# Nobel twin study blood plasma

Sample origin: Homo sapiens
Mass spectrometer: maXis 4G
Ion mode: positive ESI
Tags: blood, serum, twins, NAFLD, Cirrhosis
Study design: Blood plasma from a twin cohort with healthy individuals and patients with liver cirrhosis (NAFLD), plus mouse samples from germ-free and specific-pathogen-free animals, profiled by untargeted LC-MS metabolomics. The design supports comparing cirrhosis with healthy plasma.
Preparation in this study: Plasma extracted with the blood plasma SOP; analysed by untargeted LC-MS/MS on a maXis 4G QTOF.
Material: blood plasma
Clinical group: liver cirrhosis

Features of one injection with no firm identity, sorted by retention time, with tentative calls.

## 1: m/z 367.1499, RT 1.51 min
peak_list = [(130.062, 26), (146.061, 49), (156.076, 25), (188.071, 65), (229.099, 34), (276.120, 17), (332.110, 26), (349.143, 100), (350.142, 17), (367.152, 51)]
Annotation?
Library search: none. No confident formula. Fragments with one fitting formula: 156.076 C6H10N3O2+.

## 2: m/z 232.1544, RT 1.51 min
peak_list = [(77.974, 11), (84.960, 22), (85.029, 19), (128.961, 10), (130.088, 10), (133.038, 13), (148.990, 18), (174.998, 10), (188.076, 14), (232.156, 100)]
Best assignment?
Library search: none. No confident formula.

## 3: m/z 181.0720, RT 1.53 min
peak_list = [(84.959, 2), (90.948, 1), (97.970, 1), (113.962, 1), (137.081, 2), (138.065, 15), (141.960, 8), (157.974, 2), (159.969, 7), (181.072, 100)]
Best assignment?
[M+H]+ of C7H8N4O2; best candidate, uncertain: Theobromine, Cn1cnc2c1c(=O)[nH]c(=O)n2C.

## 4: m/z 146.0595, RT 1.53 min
peak_list = [(91.054, 4, "C7H7+ loss of C2HNO"), (100.116, 4), (101.019, 3), (104.046, 3), (118.064, 50, "C8H8N+ loss of CO"), (119.071, 3), (123.015, 3), (125.055, 4), (132.968, 4), (146.059, 100, "precursor")]
Which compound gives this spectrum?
Ion formula probably C9H8NO+. This scan alone may not settle the call. Estimated probability 0.88.

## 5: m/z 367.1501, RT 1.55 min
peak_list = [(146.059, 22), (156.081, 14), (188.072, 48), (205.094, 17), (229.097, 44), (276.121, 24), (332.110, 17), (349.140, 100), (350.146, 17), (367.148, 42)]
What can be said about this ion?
Ion formula probably C17H23N2O7+.

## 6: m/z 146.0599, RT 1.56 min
peak_list = [(91.050, 8), (102.950, 2), (104.005, 4), (117.058, 3), (118.064, 50, "C8H8N+ loss of CO"), (119.067, 4), (127.032, 2), (133.017, 3), (134.048, 3), (146.060, 100, "precursor")]
What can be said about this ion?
Ion formula C9H8NO+; adduct and structure open. This scan alone may not settle the call. Estimated probability 0.98.

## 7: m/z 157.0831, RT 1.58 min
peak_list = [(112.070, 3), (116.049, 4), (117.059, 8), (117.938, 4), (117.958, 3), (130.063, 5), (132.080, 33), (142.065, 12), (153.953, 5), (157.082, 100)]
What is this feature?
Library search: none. No confident formula.

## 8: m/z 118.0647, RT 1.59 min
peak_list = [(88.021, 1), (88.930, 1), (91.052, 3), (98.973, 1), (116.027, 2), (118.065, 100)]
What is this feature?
Ion formula C8H8N+; adduct and structure open. This scan alone may not settle the call.

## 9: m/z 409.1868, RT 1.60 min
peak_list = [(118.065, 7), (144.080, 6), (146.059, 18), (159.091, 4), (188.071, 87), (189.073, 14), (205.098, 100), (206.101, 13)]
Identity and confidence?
Ion formula C22H25N4O4+; adduct and structure open. This scan alone may not settle the call.

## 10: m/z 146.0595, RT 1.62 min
peak_list = [(113.058, 2), (117.060, 4), (118.064, 50, "C8H8N+ loss of CO"), (119.061, 3), (146.059, 100, "precursor")]
Identity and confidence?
Ion formula C9H8NO+; adduct and structure open. This scan alone may not settle the call. Estimated probability 0.95.

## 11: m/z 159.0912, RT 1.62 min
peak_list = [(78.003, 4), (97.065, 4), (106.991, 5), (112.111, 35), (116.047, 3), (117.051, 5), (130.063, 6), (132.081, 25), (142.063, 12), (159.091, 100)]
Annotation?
Ion formula C10H11N2+; adduct and structure open. This scan alone may not settle the call.

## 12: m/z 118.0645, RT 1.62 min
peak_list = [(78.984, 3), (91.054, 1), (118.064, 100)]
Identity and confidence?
Ion formula C8H8N+; adduct and structure open. This scan alone may not settle the call.

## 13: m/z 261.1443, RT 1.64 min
peak_list = [(84.044, 22, "C4H6NO+ loss of C7H15NO4"), (86.096, 58, "C5H12N+ loss of C6H9NO5"), (130.050, 18, "C5H8NO3+ loss of C6H13NO2"), (132.101, 85, "C6H14NO2+ loss of C5H7NO3"), (133.104, 5), (142.049, 6, "C6H8NO3+ loss of C5H13NO2"), (188.071, 5), (198.110, 21), (244.118, 26), (261.144, 100, "precursor")]
Best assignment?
Tentatively gamma-Glutamylleucine, CC(C)CC(NC(=O)CCC(N)C(=O)O)C(=O)O or a related isomer (C11H20N2O5, [M+H]+). Class: Carboxylic acids and derivatives. Estimated probability 0.54.
Candidates for C11H20N2O5 [M+H]+, with the chance of each: gamma-Glutamylleucine, CC(C)CC(NC(=O)CCC(N)C(=O)O)C(=O)O: 0.54; gamma-Glu-Ile, CCC(C)C(NC(=O)CCC(N)C(=O)O)C(=O)O: 0.15; 2-[[(4S)-4-amino-4-carboxybutanoyl]amino]hexanoic acid, CCCCC(NC(=O)CCC(N)C(=O)O)C(=O)O: 0.08; not listed: 0.23

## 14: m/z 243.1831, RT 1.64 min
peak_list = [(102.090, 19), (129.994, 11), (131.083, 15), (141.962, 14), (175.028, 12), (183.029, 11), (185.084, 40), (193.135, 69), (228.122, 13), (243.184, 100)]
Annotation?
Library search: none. No confident formula.

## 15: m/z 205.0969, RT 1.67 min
peak_list = [(118.063, 12), (132.080, 8, "C9H10N+ from *Cc1c[nH]c2ccccc12"), (143.070, 4), (144.082, 5), (146.060, 55, "C9H8NO+ loss of C2H5NO"), (159.093, 10), (170.064, 5), (188.070, 100, "C11H10NO2+ loss of NH3"), (189.072, 13), (205.094, 21)]
What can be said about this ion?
[M+H]+ of C11H12N2O2, probably Tryptophan, NC(Cc1c[nH]c2ccccc12)C(=O)O. Class: Indoles and derivatives. This scan alone may not settle the call. Estimated probability 0.84.
Candidates for C11H12N2O2 [M+H]+, with the chance of each: Tryptophan, NC(Cc1c[nH]c2ccccc12)C(=O)O: 0.84; not listed: 0.16

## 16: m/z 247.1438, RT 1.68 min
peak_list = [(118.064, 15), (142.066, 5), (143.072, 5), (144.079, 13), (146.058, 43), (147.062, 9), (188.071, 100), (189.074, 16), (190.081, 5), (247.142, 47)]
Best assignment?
Ion formula C14H19N2O2+; adduct and structure open. This scan alone may not settle the call.

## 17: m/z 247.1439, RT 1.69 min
peak_list = [(115.053, 3), (118.063, 18), (143.074, 4), (144.080, 11, "C10H10N+ loss of C4H9NO2"), (146.059, 44, "C9H8NO+ loss of C5H11NO"), (170.057, 4), (188.069, 100, "C11H10NO2+ loss of C3H9N"), (189.074, 15), (247.144, 41, "precursor")]
Which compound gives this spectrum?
Ion formula C14H19N2O2+; adduct and structure open. This scan alone may not settle the call. Estimated probability 0.97.

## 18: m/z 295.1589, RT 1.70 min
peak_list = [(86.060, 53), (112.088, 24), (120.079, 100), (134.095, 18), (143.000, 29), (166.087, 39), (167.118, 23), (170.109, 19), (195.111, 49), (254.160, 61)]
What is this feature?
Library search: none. No confident formula. Fragments with one fitting formula: 167.118 C9H15N2O+.

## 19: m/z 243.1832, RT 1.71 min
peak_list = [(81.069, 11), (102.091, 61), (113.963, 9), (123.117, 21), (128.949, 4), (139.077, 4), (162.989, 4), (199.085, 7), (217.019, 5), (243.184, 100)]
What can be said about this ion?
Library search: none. No confident formula.

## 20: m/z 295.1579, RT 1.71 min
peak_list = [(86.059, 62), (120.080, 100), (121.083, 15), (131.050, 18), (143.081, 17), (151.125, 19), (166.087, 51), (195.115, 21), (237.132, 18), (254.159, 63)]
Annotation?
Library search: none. No confident formula. Fragments with one fitting formula: 120.080 C8H10N+. Commonly read as 120.080 (phenylalanine immonium), though other structures fit.

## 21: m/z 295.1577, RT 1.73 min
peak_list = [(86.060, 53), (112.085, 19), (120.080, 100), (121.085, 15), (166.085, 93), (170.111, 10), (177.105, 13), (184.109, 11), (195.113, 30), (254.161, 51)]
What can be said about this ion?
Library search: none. No confident formula. Fragments with one fitting formula: 120.080 C8H10N+, 86.060 C4H8NO+. Commonly read as 120.080 (phenylalanine immonium), though other structures fit.

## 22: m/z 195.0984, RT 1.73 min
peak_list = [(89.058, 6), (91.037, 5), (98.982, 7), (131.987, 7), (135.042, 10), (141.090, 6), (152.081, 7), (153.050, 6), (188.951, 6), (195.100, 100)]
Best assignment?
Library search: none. No confident formula. Fragments with one fitting formula: 152.081 C7H10N3O+.

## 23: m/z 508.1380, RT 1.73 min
peak_list = [(136.075, 49, "C8H10NO+"), (151.097, 36), (165.013, 9, "C3H5N2O6+"), (168.102, 19, "C9H14NO2+"), (180.047, 27, "C9H10NOS+"), (184.169, 9), (198.060, 100, "C5H12NO7+"), (199.061, 20), (332.109, 10, "C21H18NOS+ loss of CH8N2O8"), (467.246, 10)]
What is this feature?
Ion formula probably C22H26N3O9S+. Estimated probability 0.69.
Candidates for C22H25N3O9S [M+H]+, with the chance of each: COc1c(C)cnc(CS(=O)c2nc3ccc(OC4OC(C(=O)O)C(O)C(O)C4O)cc3[nH]2)c1C (in silico): 0.11; COc1c(C)cnc(CS(=O)c2nc3ccc(O)cc3n2C2OC(C(=O)O)C(O)C(O)C2O)c1C (in silico): 0.06; not listed: 0.83

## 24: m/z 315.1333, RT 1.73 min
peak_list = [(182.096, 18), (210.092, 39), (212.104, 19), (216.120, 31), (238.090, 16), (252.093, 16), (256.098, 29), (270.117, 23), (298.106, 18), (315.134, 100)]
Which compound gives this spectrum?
Ion formula probably C17H19N2O4+. This scan alone may not settle the call.

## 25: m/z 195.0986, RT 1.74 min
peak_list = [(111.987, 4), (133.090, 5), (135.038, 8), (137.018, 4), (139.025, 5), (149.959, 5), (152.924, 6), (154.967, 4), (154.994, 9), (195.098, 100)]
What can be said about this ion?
Ion formula probably C9H16NaO3+. This scan alone may not settle the call.

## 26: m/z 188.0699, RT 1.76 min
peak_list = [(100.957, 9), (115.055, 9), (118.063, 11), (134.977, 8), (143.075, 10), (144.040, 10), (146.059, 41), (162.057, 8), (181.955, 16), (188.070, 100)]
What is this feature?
Ion formula C11H10NO2+; adduct and structure open. This scan alone may not settle the call.

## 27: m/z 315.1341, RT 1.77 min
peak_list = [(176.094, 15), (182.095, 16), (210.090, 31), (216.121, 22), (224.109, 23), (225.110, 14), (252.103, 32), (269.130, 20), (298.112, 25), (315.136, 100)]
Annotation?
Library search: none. No confident formula.

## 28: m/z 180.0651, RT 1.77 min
peak_list = [(105.032, 100, "C7H5O+ loss of C2H5NO2"), (110.962, 4), (120.083, 13), (131.997, 7), (133.006, 6), (152.084, 6), (157.976, 5), (180.065, 37, "precursor")]
Identity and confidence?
Ion formula C9H10NO3+; adduct and structure open. This scan alone may not settle the call. Estimated probability 0.98.

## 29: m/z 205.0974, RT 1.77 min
peak_list = [(116.044, 9), (132.043, 8, "C8H6NO+ loss of C3H7NO"), (132.078, 7), (143.073, 15, "C10H9N+•"), (143.999, 14), (145.956, 8), (159.093, 23), (169.087, 12), (188.070, 100, "C11H10NO2+ loss of NH3"), (205.096, 10, "precursor")]
Identity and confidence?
Ion C11H13N2O2+, likely [M+H]+ of C11H12N2O2; structure open. Estimated probability 0.75.
Candidates for C11H12N2O2 [M+H]+, with the chance of each: Tryptophan, NC(Cc1c[nH]c2ccccc12)C(=O)O: 0.16; not listed: 0.84

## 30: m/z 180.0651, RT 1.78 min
peak_list = [(80.990, 4), (105.033, 100, "C7H5O+ loss of C2H5NO2"), (106.035, 8), (113.987, 4), (120.080, 4), (129.959, 4), (137.109, 6), (141.043, 4), (169.102, 4), (180.066, 18, "precursor")]
Identity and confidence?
Ion formula C9H10NO3+; adduct and structure open. Class: Benzene and substituted derivatives. This scan alone may not settle the call. Estimated probability 0.98.

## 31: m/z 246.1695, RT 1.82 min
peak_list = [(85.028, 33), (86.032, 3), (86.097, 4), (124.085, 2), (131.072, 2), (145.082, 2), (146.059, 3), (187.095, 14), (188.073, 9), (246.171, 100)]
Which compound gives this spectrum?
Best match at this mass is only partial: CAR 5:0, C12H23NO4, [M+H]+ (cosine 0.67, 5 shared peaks). Formula candidates: C12H24NO4+ (37% of fragment height). Precursor loses C3H9N to 187.095. Fragments with one fitting formula: 85.028 C4H5O2+.

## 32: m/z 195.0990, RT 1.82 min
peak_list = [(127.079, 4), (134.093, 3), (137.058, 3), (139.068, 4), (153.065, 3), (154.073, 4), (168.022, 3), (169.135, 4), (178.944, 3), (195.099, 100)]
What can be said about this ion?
Ion formula probably C9H16NaO3+. This scan alone may not settle the call.

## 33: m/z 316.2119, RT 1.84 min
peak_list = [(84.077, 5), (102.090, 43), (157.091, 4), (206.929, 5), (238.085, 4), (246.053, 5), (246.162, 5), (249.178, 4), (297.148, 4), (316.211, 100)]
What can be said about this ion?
Ion formula probably C16H30NO5+. This scan alone may not settle the call.

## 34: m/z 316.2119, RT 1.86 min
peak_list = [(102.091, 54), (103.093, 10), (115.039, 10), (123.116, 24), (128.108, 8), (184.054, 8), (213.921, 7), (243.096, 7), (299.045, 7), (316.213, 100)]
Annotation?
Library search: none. No confident formula. Fragments with one fitting formula: 115.039 C5H7O3+, 102.091 C5H12NO+.
